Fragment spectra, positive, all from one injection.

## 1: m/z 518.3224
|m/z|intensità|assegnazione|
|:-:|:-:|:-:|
|104.108|1000|C5H14NO+|
|116.133|59||
|146.982|182|C2H5NaO4P+|
|209.854|61||
|219.774|56||
|225.746|55||
|259.721|55||
|312.261|71||
|366.922|59||
|371.829|63||
|405.328|56||
|409.240|65||
|458.235|244||
|459.247|865|C21H41NaO7P+|
|460.251|63||
|461.173|59||
|491.155|66||
|518.320|776|precursor|
Which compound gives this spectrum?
Tentatively the lipid LPC 16:0 (C24H50NO7P, [M+Na]+).

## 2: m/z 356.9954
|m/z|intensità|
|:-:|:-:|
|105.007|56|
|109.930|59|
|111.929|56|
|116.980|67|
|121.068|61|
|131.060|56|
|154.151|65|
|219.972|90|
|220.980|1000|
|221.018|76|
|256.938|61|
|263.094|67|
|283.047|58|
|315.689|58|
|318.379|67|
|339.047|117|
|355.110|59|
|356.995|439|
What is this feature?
Reads as inorganic or metal-containing ion.

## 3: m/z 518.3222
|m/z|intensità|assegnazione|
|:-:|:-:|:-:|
|103.866|65||
|104.108|812|C5H14NO+|
|130.053|64||
|146.982|149|C2H5NaO4P+|
|172.895|65||
|240.207|73||
|269.985|64||
|279.145|69||
|286.871|64||
|332.847|74||
|349.807|70||
|356.372|68||
|374.099|66||
|388.000|80||
|439.405|73||
|458.234|87||
|459.247|793|C21H41NaO7P+|
|518.320|1000|precursor|
Annotation?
Tentatively the lipid LPC 16:0 (C24H50NO7P, [M+Na]+).

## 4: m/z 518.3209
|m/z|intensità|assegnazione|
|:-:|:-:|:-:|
|104.108|823|C5H14NO+|
|105.111|47||
|114.897|30||
|146.982|197|C2H5NaO4P+|
|150.981|30||
|158.146|30||
|180.855|31||
|231.948|32||
|238.740|32||
|259.279|35||
|313.273|50||
|350.073|31||
|378.714|32||
|458.235|54||
|459.247|1000|C21H41NaO7P+|
|460.251|67||
|491.135|33||
|518.321|813|precursor|
Which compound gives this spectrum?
Tentatively the lipid LPC 16:0 (C24H50NO7P, [M+Na]+). This spectrum alone may not be enough to confirm it.

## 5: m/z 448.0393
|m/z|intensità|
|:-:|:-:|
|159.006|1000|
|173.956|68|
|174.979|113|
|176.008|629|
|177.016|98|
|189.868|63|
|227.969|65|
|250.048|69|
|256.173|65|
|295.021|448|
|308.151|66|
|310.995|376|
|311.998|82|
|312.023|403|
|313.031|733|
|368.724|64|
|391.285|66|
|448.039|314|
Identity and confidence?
No formula scored well. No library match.

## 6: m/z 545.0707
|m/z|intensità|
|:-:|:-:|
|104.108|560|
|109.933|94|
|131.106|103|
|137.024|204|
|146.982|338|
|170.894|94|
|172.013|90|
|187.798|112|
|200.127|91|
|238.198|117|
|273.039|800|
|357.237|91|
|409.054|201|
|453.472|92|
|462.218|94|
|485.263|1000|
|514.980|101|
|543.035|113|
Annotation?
Ion formula probably C28H17O12+.

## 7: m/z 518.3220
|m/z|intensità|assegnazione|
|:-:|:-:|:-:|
|104.108|1000|C5H14NO+|
|118.851|23||
|125.047|25||
|146.982|156|C2H5NaO4P+|
|183.876|23||
|184.073|104||
|190.159|27||
|204.918|23||
|231.880|23||
|296.141|23||
|308.328|23||
|349.237|24||
|458.235|157||
|459.247|848|C21H41NaO7P+|
|460.250|42||
|500.610|24||
|512.987|26||
|518.321|689|precursor|
What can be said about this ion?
Tentatively the lipid LPC 16:0 (C24H50NO7P, [M+Na]+).

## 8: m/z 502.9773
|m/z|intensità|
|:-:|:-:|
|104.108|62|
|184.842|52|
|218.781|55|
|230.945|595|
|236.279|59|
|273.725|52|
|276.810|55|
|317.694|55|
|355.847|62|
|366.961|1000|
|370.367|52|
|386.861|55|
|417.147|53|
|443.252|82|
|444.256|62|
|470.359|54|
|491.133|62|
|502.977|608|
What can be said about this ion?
Reads as inorganic or metal-containing ion.

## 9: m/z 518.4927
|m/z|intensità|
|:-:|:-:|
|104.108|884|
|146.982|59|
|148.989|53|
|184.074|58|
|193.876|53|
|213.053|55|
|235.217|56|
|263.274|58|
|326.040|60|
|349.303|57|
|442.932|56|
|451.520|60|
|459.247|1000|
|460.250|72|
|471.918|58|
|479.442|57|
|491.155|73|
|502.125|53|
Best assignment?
Ion formula probably C34H64NO2+. This spectrum alone may not be enough to confirm it.

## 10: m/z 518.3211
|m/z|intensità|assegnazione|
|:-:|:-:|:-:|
|104.108|577|C5H14NO+|
|121.930|16||
|146.982|105|C2H5NaO4P+|
|177.948|18||
|184.073|59||
|220.874|16||
|238.837|17||
|313.273|57|C19H37O3+|
|328.986|16||
|375.968|16||
|379.769|16||
|381.979|17||
|413.206|16||
|429.661|16||
|458.235|65||
|459.247|600|C21H41NaO7P+|
|460.251|25||
|518.321|1000|precursor|
Which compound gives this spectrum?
Tentatively the lipid LPC 16:0 (C24H50NO7P, [M+Na]+).

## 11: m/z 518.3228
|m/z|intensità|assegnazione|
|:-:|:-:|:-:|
|104.108|490|C5H14NO+|
|146.982|116|C2H5NaO4P+|
|178.049|30|C9H8NO3+|
|185.900|30||
|199.150|32||
|222.037|34||
|258.021|32||
|301.958|30||
|313.274|36|C19H37O3+|
|319.060|30||
|321.152|30||
|334.974|37||
|380.438|30||
|381.980|36||
|459.247|526|C21H41NaO7P+|
|492.382|32||
|507.388|31||
|518.321|1000|precursor|
Best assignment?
Tentatively the lipid LPC 16:0 (C24H50NO7P, [M+Na]+).

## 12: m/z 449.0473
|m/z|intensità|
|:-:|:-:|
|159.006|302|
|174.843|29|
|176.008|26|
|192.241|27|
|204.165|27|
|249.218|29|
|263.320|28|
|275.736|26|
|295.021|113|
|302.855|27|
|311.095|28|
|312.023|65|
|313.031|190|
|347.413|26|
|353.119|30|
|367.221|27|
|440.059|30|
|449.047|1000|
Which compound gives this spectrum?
Candidate ion formulas, none certain: C21H14NaO10+ (41% of fragment height). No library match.

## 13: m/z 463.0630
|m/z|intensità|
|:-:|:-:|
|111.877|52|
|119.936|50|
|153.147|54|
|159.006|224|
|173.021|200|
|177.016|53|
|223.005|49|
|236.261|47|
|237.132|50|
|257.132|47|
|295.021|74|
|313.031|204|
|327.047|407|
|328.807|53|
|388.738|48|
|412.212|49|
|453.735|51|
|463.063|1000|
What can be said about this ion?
Candidate ion formulas, none certain: C17H20O13P+ (45% of fragment height). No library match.

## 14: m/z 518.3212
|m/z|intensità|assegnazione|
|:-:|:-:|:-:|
|100.976|49||
|104.108|1000|C5H14NO+|
|146.982|264|C2H5NaO4P+|
|228.875|50||
|275.171|52||
|280.192|56||
|316.280|53||
|364.024|53||
|369.910|50||
|377.251|58||
|383.443|49||
|392.342|66||
|426.069|57||
|458.235|179||
|459.247|972|C21H41NaO7P+|
|477.232|54||
|491.150|49||
|518.321|645|precursor|
What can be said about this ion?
Likely the lipid LPC 16:0 (C24H50NO7P, [M+Na]+).

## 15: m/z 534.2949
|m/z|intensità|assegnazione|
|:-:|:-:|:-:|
|104.108|660|C5H14NO+|
|109.149|52||
|148.166|69||
|177.008|72|C4H11KO3P+|
|188.921|56||
|208.061|55||
|219.077|61|C9H16O4P+|
|292.258|55||
|295.299|50|C20H39O+|
|319.975|60||
|385.737|53||
|388.988|58||
|423.897|51||
|475.221|256|C21H41KO7P+|
|479.184|53||
|491.177|63||
|522.433|52||
|534.294|1000|precursor|
Annotation?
Tentatively the lipid LPC 16:0 (C24H50NO7P, [M+K]+).

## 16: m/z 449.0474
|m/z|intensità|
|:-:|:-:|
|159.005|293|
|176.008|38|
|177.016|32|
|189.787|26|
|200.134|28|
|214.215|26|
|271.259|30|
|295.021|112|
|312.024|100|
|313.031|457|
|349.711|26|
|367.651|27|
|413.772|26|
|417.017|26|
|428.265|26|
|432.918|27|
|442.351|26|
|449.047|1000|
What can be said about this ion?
Candidate ion formulas, none certain: C21H14NaO10+ (50% of fragment height). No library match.

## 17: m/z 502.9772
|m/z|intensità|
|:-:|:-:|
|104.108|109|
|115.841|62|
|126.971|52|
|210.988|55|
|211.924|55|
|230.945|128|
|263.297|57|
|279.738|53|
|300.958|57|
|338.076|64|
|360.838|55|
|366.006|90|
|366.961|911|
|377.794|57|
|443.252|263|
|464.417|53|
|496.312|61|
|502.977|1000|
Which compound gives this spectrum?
Reads as inorganic or metal-containing ion.

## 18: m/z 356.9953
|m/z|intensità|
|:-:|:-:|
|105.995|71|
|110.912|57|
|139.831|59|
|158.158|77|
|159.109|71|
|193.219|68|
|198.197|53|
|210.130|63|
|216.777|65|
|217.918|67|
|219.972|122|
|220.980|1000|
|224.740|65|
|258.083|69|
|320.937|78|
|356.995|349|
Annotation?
Reads as inorganic or metal-containing ion.

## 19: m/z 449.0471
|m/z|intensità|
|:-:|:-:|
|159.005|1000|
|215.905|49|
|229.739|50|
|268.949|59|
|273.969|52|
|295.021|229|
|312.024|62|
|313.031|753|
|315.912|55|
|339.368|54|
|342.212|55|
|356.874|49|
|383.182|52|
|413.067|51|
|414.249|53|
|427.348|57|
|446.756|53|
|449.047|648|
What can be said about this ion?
Candidate ion formulas, none certain: C16H18O13P+ (45% of fragment height). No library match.

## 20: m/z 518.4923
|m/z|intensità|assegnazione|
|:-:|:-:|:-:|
|104.108|1000|C5H14NO+|
|146.982|208||
|156.999|41||
|160.198|39||
|161.021|39||
|184.073|78||
|204.214|41||
|221.818|36||
|244.012|39||
|287.153|45||
|313.782|46||
|382.307|40||
|400.899|37||
|446.301|37||
|459.247|704||
|460.250|42||
|461.809|37||
|468.970|37||
What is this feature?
Ion formula probably C34H64NO2+. This spectrum alone may not be enough to confirm it.

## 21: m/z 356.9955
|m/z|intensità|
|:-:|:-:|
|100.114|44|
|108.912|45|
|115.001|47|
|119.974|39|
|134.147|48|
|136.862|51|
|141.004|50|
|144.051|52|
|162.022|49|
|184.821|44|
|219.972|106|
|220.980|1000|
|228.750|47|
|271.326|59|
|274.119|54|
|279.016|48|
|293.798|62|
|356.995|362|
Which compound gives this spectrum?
Candidate ion formulas, none certain: C11H9N4O6S2+ (43% of fragment height). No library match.

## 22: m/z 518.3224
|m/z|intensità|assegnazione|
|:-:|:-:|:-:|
|104.108|1000|C5H14NO+|
|105.913|41||
|146.982|64|C2H5NaO4P+|
|184.073|83||
|214.825|40||
|246.998|41||
|265.023|43||
|313.273|60|C19H37O3+|
|357.673|45||
|359.393|41||
|369.432|44||
|420.273|42||
|426.670|40||
|458.235|65||
|459.247|968|C21H41NaO7P+|
|460.251|43||
|508.768|41||
|518.321|782|precursor|
What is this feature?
Tentatively the lipid LPC 16:0 (C24H50NO7P, [M+Na]+).

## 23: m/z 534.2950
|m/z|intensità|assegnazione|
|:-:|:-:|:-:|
|104.108|913|C5H14NO+|
|118.907|36||
|157.876|37||
|162.956|45|C2H5KO4P+|
|171.156|40||
|214.948|36||
|234.917|35||
|288.362|35||
|299.041|39||
|312.671|36||
|313.025|36||
|364.139|44||
|407.695|37||
|443.800|39||
|444.184|37||
|475.221|449|C21H41KO7P+|
|526.206|36||
|534.294|1000|precursor|
Which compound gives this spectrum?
Likely the lipid LPC 16:0 (C24H50NO7P, [M+K]+).

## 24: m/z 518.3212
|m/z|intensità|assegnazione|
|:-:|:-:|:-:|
|104.108|445|C5H14NO+|
|130.019|27||
|146.982|55|C2H5NaO4P+|
|158.046|28|C6H8NO4+|
|184.073|43||
|238.058|25||
|267.049|26||
|319.867|28||
|373.165|30||
|373.423|29||
|385.991|26||
|445.822|25||
|458.235|42||
|459.226|32||
|459.247|697|C21H41NaO7P+|
|491.065|45||
|500.481|40||
|518.320|1000|precursor|
What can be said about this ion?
Likely the lipid LPC 16:0 (C24H50NO7P, [M+Na]+).

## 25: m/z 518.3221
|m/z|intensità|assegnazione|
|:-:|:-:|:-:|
|104.108|941|C5H14NO+|
|146.982|263|C2H5NaO4P+|
|170.014|48||
|184.073|49||
|222.952|52||
|239.012|47||
|269.711|47||
|306.112|55||
|313.273|49|C19H37O3+|
|341.814|50||
|385.200|51||
|436.358|48||
|458.235|90||
|459.247|1000|C21H41NaO7P+|
|469.808|48||
|480.082|50||
|514.918|51||
|518.321|441|precursor|
Best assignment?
Tentatively the lipid LPC 16:0 (C24H50NO7P, [M+Na]+).

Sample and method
Species: Bathymodiolus puteoserpentis
Study design: On-tissue MALDI imaging MS/MS of cryosections from the deep-sea mussel Bathymodiolus puteoserpentis and its intracellular symbiotic bacteria. The assay supports annotation of host and symbiont metabolites within the metaFISH spatial metabolomics pipeline. No treatment groups are compared.
Method: AP-MALDI imaging, DHB matrix, positive mode
Title: MetaboLights MTBLS805 - GNPS Spatial metabolomics of in situ, host-microbe interactions (On-tissue MALDI imaging MS/MS assay)
Keywords: GNPS Metabolomics MetaboLights
Accession: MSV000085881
